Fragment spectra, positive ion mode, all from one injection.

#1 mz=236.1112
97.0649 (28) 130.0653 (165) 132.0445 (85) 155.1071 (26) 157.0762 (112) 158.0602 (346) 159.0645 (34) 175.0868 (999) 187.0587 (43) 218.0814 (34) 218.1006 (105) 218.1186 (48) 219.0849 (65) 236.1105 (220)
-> Losses from the precursor: H2O to 218.1006. Small ions: 130.0653 C9H8N+. Retention 1.8 min.

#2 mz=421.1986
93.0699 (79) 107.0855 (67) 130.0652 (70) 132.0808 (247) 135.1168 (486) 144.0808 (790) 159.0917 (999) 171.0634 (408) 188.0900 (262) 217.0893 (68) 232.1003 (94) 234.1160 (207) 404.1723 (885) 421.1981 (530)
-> Losses from the precursor: NH3 to 404.1723. Ranked ion formulas (unconfirmed): C22H25N6O3+ (98% of fragment height). Top candidate: [M+H]+ of C22H24N6O3. Assuming C22H25N6O3+: fragments: 404.1723 C22H22N5O3+, 159.0917 C10H11N2+, 144.0808 C10H10N+, 135.1168 C10H15+, 132.0808 C9H10N+, 130.0652 C9H8N+, 107.0855 C8H11+, 93.0699 C7H9+. Retention 6.0 min.

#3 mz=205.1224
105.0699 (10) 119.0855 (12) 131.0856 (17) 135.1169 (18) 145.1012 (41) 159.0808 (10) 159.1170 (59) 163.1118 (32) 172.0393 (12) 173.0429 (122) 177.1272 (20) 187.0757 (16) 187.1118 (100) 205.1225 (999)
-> Ion formula C13H17O2+; adduct and structure open. (p = 1.00). Retention 6.0 min.
Annotated peaks: m/z 205.1225 C13H17O2+ (precursor) | m/z 187.1118 C13H15O+ (loss of H2O) | m/z 177.1272 C12H17O+ (loss of CO) | m/z 163.1118 C11H15O+ (loss of C2H2O) | m/z 159.1170 C12H15+ (loss of CH2O2) | m/z 159.0808 C11H11O+ (loss of C2H6O) | m/z 145.1012 C11H13+ (loss of C2H4O2) | m/z 135.1169 C10H15+ (loss of C3H2O2) | m/z 131.0856 C10H11+ (loss of C3H6O2) | m/z 119.0855 C9H11+ (loss of C4H6O2) | m/z 105.0699 C8H9+

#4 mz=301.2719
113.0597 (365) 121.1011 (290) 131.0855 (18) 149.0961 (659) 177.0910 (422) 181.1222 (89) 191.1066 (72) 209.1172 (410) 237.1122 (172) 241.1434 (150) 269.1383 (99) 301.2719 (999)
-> Unassigned. Retention 9.4 min.

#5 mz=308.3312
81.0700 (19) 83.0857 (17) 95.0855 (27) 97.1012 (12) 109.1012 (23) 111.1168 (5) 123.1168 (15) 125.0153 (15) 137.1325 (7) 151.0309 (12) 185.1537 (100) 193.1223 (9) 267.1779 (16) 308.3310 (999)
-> Ion formula C21H42N+; adduct and structure open. Retention 9.8 min.

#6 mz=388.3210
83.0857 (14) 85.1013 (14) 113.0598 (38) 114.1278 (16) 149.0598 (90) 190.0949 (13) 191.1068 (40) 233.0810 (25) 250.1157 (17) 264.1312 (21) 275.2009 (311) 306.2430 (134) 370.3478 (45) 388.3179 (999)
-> Ranked ion formulas (unconfirmed): C25H42NO2+ (72% of fragment height). Top candidate: [M+H]+ of C25H41NO2. Assuming C25H42NO2+: peaks explained: 306.2430 C19H32NO2+, 275.2009 C18H27O2+, 191.1068 C12H15O2+, 149.0598 C9H9O2+, 114.1278 C7H16N+, 113.0598 C6H9O2+, 85.1013 C6H13+, 83.0857 C6H11+. Retention 9.8 min.

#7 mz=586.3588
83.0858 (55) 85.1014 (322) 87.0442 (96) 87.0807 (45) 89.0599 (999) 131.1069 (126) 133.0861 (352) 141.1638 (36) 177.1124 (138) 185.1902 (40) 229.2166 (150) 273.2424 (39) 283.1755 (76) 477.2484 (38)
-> Tentative composition C30H52NO10+. (p = 0.70). Retention 10.6 min.
Annotated peaks: m/z 283.1755 C12H27O7+ | m/z 229.2166 C14H29O2+ | m/z 185.1902 C12H25O+ | m/z 177.1124 C8H17O4+ | m/z 133.0861 C6H13O3+ | m/z 131.1069 C7H15O2+ | m/z 89.0599 C4H9O2+ | m/z 87.0807 C5H11O+ | m/z 87.0442 C4H7O2+ | m/z 85.1014 C6H13+ | m/z 83.0858 C6H11+

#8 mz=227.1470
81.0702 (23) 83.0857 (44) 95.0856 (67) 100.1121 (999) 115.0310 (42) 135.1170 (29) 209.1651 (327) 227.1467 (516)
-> Small ions: 100.1121 C6H14N+, 95.0856 C7H11+. Retention 11.5 min.

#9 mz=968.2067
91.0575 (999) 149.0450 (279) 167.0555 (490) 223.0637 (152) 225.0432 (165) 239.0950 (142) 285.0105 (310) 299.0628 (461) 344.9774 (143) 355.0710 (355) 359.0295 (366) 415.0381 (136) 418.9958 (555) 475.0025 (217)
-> Likely siloxane background ion. (p = 0.95). Retention 12.2 min.

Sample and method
Source given for the study: environmental samples
Instrument: Q Exactive
Study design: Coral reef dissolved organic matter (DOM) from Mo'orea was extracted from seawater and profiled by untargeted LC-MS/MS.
Method: Q Exactive LC-MS/MS, PPL extract
Setting: coral reef, Mo'orea
Material: seawater DOM (PPL extract)
Dataset: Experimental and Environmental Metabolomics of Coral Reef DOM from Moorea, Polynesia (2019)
